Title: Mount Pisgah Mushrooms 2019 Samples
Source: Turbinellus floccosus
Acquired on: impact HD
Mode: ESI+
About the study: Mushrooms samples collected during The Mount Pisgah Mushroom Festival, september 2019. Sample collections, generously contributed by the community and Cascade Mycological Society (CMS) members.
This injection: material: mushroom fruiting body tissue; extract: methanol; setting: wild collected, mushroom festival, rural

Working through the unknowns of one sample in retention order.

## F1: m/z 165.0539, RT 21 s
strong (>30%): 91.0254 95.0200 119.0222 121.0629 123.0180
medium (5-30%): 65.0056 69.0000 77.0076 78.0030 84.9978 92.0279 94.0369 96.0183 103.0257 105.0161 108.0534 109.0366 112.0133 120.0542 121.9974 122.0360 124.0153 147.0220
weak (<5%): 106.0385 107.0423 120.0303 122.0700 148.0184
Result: Neutral losses: CO2 to 121.0629. By mass alone: 123.0180 C5H3N2O2+.

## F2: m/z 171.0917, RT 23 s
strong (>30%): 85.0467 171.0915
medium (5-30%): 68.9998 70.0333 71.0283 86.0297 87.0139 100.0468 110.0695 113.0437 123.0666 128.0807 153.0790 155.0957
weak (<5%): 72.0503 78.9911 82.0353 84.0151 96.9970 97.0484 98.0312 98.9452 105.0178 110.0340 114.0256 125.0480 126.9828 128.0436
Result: Not annotated.

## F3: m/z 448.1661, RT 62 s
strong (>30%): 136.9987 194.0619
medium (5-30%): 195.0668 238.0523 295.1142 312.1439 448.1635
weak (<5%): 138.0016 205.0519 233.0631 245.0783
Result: Unassigned.

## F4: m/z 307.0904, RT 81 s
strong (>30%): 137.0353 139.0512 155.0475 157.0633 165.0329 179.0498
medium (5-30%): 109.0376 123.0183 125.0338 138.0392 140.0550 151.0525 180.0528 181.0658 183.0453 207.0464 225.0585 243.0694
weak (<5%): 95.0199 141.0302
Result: By mass alone: 125.0338 C5H5N2O2+, 123.0183 C5H3N2O2+.

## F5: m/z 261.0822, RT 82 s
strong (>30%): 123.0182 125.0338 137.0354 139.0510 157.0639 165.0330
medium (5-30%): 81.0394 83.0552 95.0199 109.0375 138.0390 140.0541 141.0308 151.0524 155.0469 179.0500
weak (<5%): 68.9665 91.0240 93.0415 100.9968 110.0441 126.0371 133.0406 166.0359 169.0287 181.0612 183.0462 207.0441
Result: By mass alone: 125.0338 C5H5N2O2+, 123.0182 C5H3N2O2+.

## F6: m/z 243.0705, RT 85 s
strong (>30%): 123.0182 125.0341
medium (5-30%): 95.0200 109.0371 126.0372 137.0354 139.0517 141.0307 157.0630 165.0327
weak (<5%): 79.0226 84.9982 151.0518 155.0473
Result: By mass alone: 125.0341 C5H5N2O2+, 123.0182 C5H3N2O2+.

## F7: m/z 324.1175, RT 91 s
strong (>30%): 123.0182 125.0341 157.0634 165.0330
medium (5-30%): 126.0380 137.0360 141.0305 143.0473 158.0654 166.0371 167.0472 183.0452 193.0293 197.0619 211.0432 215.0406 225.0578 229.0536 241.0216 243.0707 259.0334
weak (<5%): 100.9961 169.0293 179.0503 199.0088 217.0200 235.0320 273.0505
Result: By mass alone: 125.0341 C5H5N2O2+, 123.0182 C5H3N2O2+.

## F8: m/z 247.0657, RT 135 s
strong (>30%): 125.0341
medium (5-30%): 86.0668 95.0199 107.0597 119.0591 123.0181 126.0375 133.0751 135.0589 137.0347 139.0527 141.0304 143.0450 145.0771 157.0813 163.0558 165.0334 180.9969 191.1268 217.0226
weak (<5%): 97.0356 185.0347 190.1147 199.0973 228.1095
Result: By mass alone: 143.0450 C5H7N2O3+, 107.0597 C6H7N2+.

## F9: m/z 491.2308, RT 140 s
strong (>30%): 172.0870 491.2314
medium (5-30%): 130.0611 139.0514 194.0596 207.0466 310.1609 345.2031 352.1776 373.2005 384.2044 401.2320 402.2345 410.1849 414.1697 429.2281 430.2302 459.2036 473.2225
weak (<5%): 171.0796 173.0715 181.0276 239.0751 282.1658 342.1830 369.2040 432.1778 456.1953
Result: Ranked ion formulas (unconfirmed): C24H35N4O5S+, score 0.08. Neutral losses: CH4O to 459.2036.

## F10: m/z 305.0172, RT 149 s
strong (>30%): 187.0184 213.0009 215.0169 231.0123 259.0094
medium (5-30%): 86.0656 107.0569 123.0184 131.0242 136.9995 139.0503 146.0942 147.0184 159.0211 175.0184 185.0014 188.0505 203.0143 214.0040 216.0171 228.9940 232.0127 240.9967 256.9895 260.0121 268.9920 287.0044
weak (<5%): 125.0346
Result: By mass alone: 139.0503 C6H7N2O2+, 123.0184 C5H3N2O2+.

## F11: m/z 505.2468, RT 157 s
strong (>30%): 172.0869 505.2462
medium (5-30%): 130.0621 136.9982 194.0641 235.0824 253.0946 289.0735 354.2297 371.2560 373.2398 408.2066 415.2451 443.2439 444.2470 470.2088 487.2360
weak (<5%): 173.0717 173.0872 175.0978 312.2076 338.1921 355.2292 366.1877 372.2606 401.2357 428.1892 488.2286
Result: Neutral losses: H2O to 487.2360, H2O + NH3 to 470.2088.

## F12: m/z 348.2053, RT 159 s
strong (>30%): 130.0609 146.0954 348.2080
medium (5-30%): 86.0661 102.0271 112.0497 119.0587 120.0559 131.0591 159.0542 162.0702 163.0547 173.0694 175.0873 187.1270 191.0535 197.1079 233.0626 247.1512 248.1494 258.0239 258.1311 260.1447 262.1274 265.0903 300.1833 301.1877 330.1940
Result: Neutral losses: H2O to 330.1940. By mass alone: 112.0497 C4H6N3O+.

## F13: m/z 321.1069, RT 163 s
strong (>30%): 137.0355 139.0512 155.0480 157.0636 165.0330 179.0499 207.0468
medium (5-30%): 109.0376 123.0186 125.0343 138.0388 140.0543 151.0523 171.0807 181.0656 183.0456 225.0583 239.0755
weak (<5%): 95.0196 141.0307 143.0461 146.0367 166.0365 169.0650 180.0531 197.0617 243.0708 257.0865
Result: By mass alone: 125.0343 C5H5N2O2+, 123.0186 C5H3N2O2+.

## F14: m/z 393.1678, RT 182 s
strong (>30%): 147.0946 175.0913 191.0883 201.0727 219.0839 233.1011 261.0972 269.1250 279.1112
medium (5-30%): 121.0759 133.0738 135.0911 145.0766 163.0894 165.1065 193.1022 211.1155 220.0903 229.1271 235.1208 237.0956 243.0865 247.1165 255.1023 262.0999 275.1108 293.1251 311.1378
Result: By mass alone: 135.0911 C8H11N2+, 121.0759 C7H9N2+.

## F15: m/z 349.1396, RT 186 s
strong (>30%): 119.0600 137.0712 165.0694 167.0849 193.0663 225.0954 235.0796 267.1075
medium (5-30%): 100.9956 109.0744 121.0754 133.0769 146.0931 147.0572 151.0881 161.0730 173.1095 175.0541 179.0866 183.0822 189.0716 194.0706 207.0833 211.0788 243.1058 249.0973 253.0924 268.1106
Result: By mass alone: 137.0712 C7H9N2O+, 121.0754 C7H9N2+, 119.0600 C7H7N2+.

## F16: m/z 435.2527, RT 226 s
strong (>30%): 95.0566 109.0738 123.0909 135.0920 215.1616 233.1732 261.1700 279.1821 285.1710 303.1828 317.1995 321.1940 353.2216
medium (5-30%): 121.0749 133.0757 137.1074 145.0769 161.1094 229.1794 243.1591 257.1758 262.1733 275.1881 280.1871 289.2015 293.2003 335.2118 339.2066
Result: By mass alone: 137.1074 C8H13N2+, 135.0920 C8H11N2+, 133.0757 C8H9N2+, 123.0909 C7H11N2+.

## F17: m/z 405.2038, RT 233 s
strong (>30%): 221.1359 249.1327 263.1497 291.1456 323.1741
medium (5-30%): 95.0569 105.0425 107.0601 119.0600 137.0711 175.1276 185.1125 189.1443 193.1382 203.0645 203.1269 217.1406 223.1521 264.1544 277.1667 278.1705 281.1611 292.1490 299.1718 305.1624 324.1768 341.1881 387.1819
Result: By mass alone: 137.0711 C7H9N2O+, 119.0600 C7H7N2+, 107.0601 C6H7N2+.

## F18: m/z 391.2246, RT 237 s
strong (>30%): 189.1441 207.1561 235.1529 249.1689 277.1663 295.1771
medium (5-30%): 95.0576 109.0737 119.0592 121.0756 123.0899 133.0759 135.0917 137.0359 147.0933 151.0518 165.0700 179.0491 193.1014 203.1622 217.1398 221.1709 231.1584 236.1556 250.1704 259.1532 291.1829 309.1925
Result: By mass alone: 135.0917 C8H11N2+, 133.0759 C8H9N2+, 121.0756 C7H9N2+.

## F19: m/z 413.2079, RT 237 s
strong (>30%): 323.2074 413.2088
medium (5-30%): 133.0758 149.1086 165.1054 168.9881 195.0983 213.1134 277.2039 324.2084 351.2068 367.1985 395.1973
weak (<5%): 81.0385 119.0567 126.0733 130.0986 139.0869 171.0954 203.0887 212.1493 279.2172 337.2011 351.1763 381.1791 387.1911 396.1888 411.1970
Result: Tentative composition C23H29N2O5+.
